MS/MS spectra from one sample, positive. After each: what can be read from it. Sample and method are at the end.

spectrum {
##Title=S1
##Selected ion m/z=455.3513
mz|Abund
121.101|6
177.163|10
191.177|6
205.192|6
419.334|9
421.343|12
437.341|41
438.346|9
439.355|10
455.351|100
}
C30H47O3+; most likely C30H46O3 as [M+H]+. No structure assigned. RT 11.9 min.

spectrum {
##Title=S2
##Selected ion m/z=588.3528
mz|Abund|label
225.127|7|C16H17O+
237.126|7|C17H17O+
253.121|8|C17H17O2+
267.173|19|C19H23O+
277.157|26|C20H21O+
295.168|100|C20H23O2+
296.170|9|
313.177|26|C20H25O3+
337.177|15|C22H25O3+
355.186|12|C22H27O4+
}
C33H50NO8+; most likely C33H46O8 as [M+NH4]+. No structure assigned. Confidence 0.81. RT 11.9 min.

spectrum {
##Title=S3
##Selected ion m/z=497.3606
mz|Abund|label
109.100|4|C8H13+
189.162|8|C14H21+
229.162|6|
233.158|7|
247.168|4|C16H23O2+
419.332|17|
437.339|60|C30H45O2+ (loss of C2H4O2)
438.349|19|
479.351|10|C32H47O3+ (loss of H2O)
497.359|100|precursor
}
Best ion formula, uncertain: C32H49O4+. Confidence 0.86. RT 11.9 min.

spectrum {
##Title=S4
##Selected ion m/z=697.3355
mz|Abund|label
115.053|100|C9H7+
131.049|12|C9H7O+
161.096|12|C11H13O+
209.096|57|
265.159|24|
275.142|10|C20H19O+
283.166|15|
293.152|47|C20H21O2+
311.163|75|C20H23O3+
637.312|17|C40H45O7+ (loss of C2H4O2)
}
Best ion formula, uncertain: C42H49O9+. Confidence 0.61. RT 11.9 min.

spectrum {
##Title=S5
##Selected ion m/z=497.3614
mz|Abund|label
189.164|10|
229.157|10|C16H21O+
233.151|7|C15H21O2+
247.170|5|
249.188|5|
419.328|18|C30H43O+ (loss of C2H6O3)
437.338|42|C30H45O2+ (loss of C2H4O2)
438.345|7|C30H46O2+•
479.351|17|
497.361|100|precursor
}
Best ion formula, uncertain: C32H49O4+. Confidence 0.59. RT 11.9 min.

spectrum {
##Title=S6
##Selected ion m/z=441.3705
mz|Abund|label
151.111|8|C10H15O+
189.163|6|C14H21+
191.179|11|
215.178|6|C16H23+
217.194|10|C16H25+
219.173|9|C15H23O+
233.190|10|
423.359|29|C30H47O+ (loss of H2O)
424.359|7|
441.371|100|precursor
}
C30H49O2+; most likely C30H48O2 as [M+H]+. No structure assigned. Likely class: Prenol lipids. Confidence 0.82. RT 11.9 min.

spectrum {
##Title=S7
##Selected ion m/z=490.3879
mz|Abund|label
209.116|21|C12H17O3+
235.134|17|C17H17N+•
261.257|85|C19H33+
273.258|18|
427.355|18|C29H47O2+ (loss of CH5NO2)
437.343|18|
455.351|73|
473.361|100|C30H49O4+ (loss of NH3)
474.366|20|
490.387|82|precursor
}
Best ion formula, uncertain: C30H52NO4+. Confidence 0.81. RT 12.0 min.

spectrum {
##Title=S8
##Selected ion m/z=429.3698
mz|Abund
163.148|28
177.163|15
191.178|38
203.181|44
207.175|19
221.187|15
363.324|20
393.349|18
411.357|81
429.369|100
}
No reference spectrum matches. No formula scored well. Neutral losses: 2 H2O to 393.349. RT 12.0 min.

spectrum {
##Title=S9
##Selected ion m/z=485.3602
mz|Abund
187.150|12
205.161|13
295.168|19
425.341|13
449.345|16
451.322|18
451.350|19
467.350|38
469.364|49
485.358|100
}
Ion formula C31H49O4+; adduct and structure open. RT 12.0 min.

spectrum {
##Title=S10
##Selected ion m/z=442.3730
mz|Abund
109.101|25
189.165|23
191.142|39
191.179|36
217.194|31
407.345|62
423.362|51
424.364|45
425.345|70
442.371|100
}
Ion formula C30H49O2+; adduct and structure open. What was isolated is the M+1 isotope of that ion. Confidence 0.94. RT 12.0 min.

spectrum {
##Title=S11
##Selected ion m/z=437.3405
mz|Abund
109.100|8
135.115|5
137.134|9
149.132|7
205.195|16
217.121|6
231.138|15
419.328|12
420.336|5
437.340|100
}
Best ion formula, uncertain: C30H45O2+. A better scan would help confirm this. RT 12.1 min.

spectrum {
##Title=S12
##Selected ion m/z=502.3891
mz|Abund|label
191.179|23|
205.160|26|
407.328|49|C29H43O+ (loss of C2H9NO3)
425.340|35|C29H45O2+ (loss of C2H7NO2)
453.333|20|C30H45O3+ (loss of CH7NO)
467.350|50|C31H47O3+ (loss of H2O + NH3)
467.360|60|
467.379|55|
485.361|100|C31H49O4+ (loss of NH3)
502.392|29|precursor
}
Ion formula C31H52NO4+; adduct and structure open. A better scan would help confirm this. Confidence 0.90. RT 12.2 min.

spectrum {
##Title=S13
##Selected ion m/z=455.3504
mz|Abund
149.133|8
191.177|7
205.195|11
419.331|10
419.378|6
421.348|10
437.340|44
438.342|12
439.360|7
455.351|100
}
Ion formula C30H47O3+; adduct and structure open. Another ion of the same compound would help confirm this. RT 12.2 min.

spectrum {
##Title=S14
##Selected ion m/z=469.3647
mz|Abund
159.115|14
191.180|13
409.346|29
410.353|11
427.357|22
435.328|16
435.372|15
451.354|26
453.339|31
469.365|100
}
Ion formula C31H49O3+; adduct and structure open. RT 12.2 min.

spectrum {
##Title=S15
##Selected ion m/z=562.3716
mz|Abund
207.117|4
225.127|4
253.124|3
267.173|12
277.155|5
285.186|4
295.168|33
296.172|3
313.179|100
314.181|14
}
Best ion formula, uncertain: C32H52NO7+. This spectrum alone may not be enough to confirm it. RT 12.3 min.

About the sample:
Species: Euphorbia abdelkuri
Instrument: maXis
Extract: ethyl acetate then acetonitrile
Material: whole plant, pooled specimens
Method: LC-MS/MS reverse phase C18, ESI positive, qTOF maXis II
Setting: botanical garden greenhouse
Study: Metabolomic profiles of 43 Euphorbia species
